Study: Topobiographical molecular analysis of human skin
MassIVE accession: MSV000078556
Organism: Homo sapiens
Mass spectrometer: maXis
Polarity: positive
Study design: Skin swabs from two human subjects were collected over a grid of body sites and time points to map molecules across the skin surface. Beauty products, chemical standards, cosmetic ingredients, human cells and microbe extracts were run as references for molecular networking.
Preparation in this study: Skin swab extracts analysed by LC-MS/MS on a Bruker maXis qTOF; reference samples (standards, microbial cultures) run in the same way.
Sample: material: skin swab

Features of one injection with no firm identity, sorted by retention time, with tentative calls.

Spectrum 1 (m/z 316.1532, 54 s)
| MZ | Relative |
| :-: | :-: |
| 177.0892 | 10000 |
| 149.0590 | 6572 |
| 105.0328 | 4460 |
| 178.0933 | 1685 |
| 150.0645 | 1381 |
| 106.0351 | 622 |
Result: Ion formula probably C18H22NO4+. This scan alone may not settle the call. (p = 0.82).
Peak assignments: 105.0328: C7H5O+ | 149.0590: C9H9O2+ | 177.0892: C11H13O2+

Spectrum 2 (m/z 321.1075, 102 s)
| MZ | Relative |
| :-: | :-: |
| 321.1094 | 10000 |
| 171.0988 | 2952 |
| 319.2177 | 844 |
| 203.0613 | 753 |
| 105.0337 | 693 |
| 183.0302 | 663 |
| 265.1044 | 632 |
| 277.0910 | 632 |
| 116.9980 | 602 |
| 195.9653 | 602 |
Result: Ion formula probably C18H18NaO4+. This ion alone may not settle the call.

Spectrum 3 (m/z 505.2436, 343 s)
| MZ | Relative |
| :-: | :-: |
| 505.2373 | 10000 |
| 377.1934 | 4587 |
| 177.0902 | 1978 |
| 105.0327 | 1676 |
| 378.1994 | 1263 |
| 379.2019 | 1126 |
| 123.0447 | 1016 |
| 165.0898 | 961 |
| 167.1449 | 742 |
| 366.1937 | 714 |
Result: Ion formula probably C27H37O9+. This ion alone may not settle the call. (p = 0.81).
Peak assignments: 105.0327: C7H5O+ | 123.0447: C7H7O2+ | 165.0898: C10H13O2+ | 177.0902: C11H13O2+ | 377.1934: C21H29O6+ | 505.2373: precursor

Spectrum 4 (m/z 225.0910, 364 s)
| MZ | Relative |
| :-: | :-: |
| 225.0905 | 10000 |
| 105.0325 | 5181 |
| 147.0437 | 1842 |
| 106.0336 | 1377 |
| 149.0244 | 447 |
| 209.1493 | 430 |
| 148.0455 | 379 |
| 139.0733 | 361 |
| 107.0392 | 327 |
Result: Likely Dibenzoylmethane, O=C(CC(=O)c1ccccc1)c1ccccc1 (C15H12O2, [M+H]+). (p = 0.73).
Peak assignments: 105.0325: C7H5O+ benzoyl | 147.0437: C9H7O2+ | 225.0905: precursor
Chance of each structure for C15H12O2 [M+H]+: Dibenzoylmethane, O=C(CC(=O)c1ccccc1)c1ccccc1 73% | not listed 27%

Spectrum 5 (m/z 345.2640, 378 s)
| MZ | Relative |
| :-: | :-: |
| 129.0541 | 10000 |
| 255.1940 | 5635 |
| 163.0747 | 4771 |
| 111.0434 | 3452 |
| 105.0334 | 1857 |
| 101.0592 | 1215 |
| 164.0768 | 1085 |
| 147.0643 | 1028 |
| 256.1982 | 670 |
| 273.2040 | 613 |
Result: [M+H]+ of C19H36O5; a weak lead is 1-O-decyl 6-O-(2-methoxyethyl) hexanedioate, CCCCCCCCCCOC(=O)CCCCC(=O)OCCOC or something close to it. Class: Fatty Acyls. (p = 0.51).
Peak assignments: 101.0592: C5H9O2+ | 105.0334: C7H5O+ | 111.0434: C6H7O2+ | 129.0541: C6H9O3+ | 147.0643: C6H11O4+ | 163.0747: C10H11O2+ | 255.1940: C15H27O3+ | 273.2040: C15H29O4+

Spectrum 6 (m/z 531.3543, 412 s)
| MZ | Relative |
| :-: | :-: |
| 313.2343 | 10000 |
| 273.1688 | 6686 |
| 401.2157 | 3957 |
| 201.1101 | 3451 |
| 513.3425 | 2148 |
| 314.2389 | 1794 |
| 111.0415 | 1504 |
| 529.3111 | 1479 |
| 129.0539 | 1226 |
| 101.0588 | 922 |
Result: Ion formula probably C28H51O9+. (p = 0.51).
Peak assignments: 101.0588: C5H9O2+ | 129.0539: C6H9O3+ | 201.1101: C10H17O4+ | 273.1688: C14H25O5+ | 313.2343: C18H33O4+ | 401.2157: C20H33O8+ | 513.3425: C28H49O8+

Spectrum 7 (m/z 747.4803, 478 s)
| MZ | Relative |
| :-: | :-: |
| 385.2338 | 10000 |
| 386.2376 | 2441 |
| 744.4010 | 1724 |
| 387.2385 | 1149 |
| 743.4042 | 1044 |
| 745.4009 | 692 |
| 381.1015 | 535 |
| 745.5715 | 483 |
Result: [2M+Na]+ of C22H34O4; a weak lead is Diheptyl phthalate, CCCCCCCOC(=O)c1ccccc1C(=O)OCCCCCCC or something close to it. Class: Benzene and substituted derivatives. This ion alone may not settle the call. (p = 0.51)

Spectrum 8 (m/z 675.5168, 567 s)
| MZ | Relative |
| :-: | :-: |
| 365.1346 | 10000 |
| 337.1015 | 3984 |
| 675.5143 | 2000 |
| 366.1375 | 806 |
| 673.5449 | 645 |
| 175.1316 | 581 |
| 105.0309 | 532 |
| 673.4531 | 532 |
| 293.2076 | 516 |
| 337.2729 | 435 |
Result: Ion formula probably C39H72NaO7+. This ion alone may not settle the call.
